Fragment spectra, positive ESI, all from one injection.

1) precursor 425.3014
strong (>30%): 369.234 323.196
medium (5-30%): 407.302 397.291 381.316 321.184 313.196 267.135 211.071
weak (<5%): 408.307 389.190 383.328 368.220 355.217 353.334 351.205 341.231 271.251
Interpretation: Tentative composition C28H41O3+. This scan alone may not settle the call. Some main peaks are unassigned, so the spectrum may be mixed. RT 23.5 min.

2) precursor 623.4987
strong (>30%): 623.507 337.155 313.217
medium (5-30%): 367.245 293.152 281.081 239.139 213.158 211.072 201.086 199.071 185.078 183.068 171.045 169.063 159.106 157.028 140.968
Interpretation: Composition C41H67O4+; not identified further. This scan alone may not settle the call. RT 24.1 min.

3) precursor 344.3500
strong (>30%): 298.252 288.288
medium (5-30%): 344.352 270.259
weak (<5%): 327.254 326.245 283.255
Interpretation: Composition C21H46NO2+; not identified further. This scan alone may not settle the call. RT 24.0 min.
Peak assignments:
  344.352 = C21H46NO2+ precursor
  288.288 = C17H38NO2+

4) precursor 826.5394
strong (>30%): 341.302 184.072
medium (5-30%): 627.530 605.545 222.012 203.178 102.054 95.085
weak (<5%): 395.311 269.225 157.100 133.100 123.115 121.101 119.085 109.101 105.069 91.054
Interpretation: Tentative composition C41H81NO13P+. This ion alone may not settle the call. RT 24.1 min.
Peak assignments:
  605.545 = C39H73O4+
  341.302 = C21H41O3+
  203.178 = C15H23+
  184.072 = C5H15NO4P+
  119.085 = C9H11+
  95.085 = C7H11+

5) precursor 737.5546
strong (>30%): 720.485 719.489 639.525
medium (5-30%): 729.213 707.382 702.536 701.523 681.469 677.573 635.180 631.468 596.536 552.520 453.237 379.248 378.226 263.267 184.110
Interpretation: Tentative composition C42H78N2O6P+. This scan alone may not settle the call. Some main peaks are unassigned, so the spectrum may be mixed. RT 24.0 min.

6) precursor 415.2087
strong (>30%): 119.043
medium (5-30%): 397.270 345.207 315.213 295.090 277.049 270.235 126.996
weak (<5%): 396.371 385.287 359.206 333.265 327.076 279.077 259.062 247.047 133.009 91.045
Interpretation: Tentative composition C24H31O6+. This scan alone may not settle the call. Some main peaks are unassigned, so the spectrum may be mixed. RT 22.7 min.

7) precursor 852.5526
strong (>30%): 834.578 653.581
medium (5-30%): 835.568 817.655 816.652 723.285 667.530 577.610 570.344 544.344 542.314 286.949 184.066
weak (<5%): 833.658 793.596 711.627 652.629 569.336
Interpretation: Tentative composition C43H83NO13P+. RT 24.4 min.

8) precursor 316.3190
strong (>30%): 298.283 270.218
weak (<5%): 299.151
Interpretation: Tentative composition C19H42NO2+. RT 24.0 min.
Candidates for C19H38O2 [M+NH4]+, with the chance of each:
  0.26 FA 19:0, CCCCCCCCCCCCCCCCCCC(=O)O
  0.11 Methyl stearate, CCCCCCCCCCCCCCCCCC(=O)OC
  0.63 other

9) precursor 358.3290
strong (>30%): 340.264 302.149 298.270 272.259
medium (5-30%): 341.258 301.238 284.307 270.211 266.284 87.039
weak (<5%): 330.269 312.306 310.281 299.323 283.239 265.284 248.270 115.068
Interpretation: Tentative composition C21H44NO3+. RT 23.4 min.

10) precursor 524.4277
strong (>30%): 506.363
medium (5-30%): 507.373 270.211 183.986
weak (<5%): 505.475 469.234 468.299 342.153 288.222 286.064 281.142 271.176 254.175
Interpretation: Tentative composition C31H58NO5+. This scan alone may not settle the call. Some main peaks are unassigned, so the spectrum may be mixed. RT 24.1 min.

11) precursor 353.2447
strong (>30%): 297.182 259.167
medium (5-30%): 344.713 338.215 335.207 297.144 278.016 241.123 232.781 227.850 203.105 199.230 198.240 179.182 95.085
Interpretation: Ranked ion formulas (unconfirmed): C24H33O2+ (score 0.54, explains 44%). Assuming C24H33O2+: fragment formulas: 297.182 C20H25O2+, 259.167 C17H23O2+, 203.105 C13H15O2+, 95.085 C7H11+. Neutral losses: C4H8 to 297.182. RT 24.2 min.

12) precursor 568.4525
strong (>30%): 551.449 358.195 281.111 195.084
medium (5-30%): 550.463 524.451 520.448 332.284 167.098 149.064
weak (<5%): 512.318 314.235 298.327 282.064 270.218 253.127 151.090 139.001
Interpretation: Tentative composition C33H62NO6+. This scan alone may not settle the call. RT 23.9 min.

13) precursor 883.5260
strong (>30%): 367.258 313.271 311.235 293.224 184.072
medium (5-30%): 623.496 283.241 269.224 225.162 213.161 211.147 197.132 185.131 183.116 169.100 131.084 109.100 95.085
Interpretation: By mass alone: 169.100 C13H13+, 131.084 C10H11+, 109.100 C8H13+, 95.085 C7H11+. RT 24.1 min.

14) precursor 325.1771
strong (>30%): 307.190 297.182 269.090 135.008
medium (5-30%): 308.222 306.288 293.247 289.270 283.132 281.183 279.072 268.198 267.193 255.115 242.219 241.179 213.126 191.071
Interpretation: Tentative composition C21H25O3+. This scan alone may not settle the call. RT 22.4 min.

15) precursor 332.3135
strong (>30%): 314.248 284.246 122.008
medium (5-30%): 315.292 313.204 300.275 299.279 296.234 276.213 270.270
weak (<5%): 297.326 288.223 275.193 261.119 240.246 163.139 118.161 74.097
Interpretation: Tentative composition C19H42NO3+. This scan alone may not settle the call. RT 23.2 min.

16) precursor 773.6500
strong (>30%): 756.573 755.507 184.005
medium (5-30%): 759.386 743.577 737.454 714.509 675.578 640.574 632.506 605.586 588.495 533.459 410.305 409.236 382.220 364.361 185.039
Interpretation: Composition C44H90N2O6P+; not identified further. This scan alone may not settle the call. RT 23.9 min.

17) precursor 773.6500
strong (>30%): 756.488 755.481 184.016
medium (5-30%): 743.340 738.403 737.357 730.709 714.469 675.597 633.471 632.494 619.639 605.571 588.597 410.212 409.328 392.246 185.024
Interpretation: Composition C44H90N2O6P+; not identified further. This scan alone may not settle the call. RT 22.9 min.

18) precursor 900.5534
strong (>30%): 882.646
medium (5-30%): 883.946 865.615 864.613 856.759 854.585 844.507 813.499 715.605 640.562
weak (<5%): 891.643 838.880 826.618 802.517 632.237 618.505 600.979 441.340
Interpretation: Tentative composition C47H83NO13P+. This ion alone may not settle the call. Some main peaks are unassigned, so the spectrum may be mixed. RT 24.0 min.

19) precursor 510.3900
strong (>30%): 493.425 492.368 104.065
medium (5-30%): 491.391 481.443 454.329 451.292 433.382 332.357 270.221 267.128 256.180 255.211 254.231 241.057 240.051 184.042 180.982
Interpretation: Tentative composition C26H57NO6P+. This scan alone may not settle the call. RT 23.2 min.

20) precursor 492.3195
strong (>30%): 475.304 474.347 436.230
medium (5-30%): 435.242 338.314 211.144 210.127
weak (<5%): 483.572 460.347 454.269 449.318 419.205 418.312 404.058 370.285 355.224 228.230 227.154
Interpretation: Tentative composition C28H47NO4P+. This ion alone may not settle the call. Some main peaks are unassigned, so the spectrum may be mixed. RT 23.5 min.

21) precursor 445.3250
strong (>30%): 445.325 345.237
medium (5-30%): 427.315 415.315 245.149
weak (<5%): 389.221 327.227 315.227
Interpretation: Ranked ion formulas (unconfirmed): C23H45N2O6+ (score 0.80, explains 93%); C26H46NaO4+ (score 0.13, explains 93%). The first would be C23H44N2O6 as [M+H]+. Assuming C23H45N2O6+: peaks explained: 427.315 C23H43N2O5+, 415.315 C22H43N2O5+, 345.237 C17H33N2O5+, 327.227 C17H31N2O4+, 245.149 C11H21N2O4+. Neutral losses: CH2O to 415.315. RT 22.9 min.

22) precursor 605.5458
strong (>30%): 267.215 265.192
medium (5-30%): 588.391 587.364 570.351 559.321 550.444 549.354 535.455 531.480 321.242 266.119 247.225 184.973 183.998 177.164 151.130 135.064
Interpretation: Composition C39H73O4+; not identified further. This scan alone may not settle the call. RT 23.1 min.

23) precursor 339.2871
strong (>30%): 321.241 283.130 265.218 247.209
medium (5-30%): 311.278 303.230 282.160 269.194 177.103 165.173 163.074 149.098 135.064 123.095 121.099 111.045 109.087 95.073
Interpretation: Composition C21H39O3+; not identified further. This scan alone may not settle the call. Some main peaks are unassigned, so the spectrum may be mixed. RT 24.1 min.

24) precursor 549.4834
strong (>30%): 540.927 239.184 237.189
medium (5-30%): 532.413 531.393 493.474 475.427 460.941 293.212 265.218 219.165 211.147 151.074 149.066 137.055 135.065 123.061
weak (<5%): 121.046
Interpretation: Composition C35H65O4+; not identified further. This scan alone may not settle the call. RT 24.1 min.

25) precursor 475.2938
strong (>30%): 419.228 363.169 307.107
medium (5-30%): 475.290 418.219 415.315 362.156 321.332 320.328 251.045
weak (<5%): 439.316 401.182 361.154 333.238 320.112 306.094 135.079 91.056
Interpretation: Likely formula C28H43O4P ([M+H]+, ion C28H44O4P+). This scan alone may not settle the call. RT 23.8 min.
Peak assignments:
  475.290 = C28H44O4P+ precursor
  363.169 = C20H28O4P+
  307.107 = C16H20O4P+
  251.045 = C12H12O4P+
Candidates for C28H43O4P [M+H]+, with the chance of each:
  0.34 bis(2,4-ditert-butylphenyl) hydrogen phosphate, CC(C)(C)c1ccc(OP(=O)(O)Oc2ccc(C(C)(C)C)cc2C(C)(C)C)c(C(C)(C)C)c1
  0.04 bis(3,5-ditert-butyl-4-hydroxyphenyl)phosphinic acid, CC(C)(C)c1cc(P(=O)(O)c2cc(C(C)(C)C)c(O)c(C(C)(C)C)c2)cc(C(C)(C)C)c1O
  0.03 CC(C)(C)c1cc(-c2cc(C(C)(C)C)cc(C(C)(C)C)c2OP(O)O)c(O)c(C(C)(C)C)c1
  0.03 bis(3,5-ditert-butylphenyl) hydrogen phosphate, CC(C)(C)c1cc(OP(=O)(O)Oc2cc(C(C)(C)C)cc(C(C)(C)C)c2)cc(C(C)(C)C)c1
  0.56 other

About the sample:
Organism or sample type: Homo sapiens
Acquired on: LTQ Orbitrap Velos
Preparation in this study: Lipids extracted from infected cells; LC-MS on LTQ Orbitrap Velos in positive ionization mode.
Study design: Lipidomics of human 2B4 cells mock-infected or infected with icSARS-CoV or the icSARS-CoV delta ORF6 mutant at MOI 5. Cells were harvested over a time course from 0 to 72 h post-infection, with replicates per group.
This injection: treatment: mock infection; strain: 2B4; dose: MOI 5; time: 0 h post-infection; method: lipidomics, positive ionization, LTQ Orbitrap Velos; material: cells
Data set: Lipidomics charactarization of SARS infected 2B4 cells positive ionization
Keywords: proteomics
Repository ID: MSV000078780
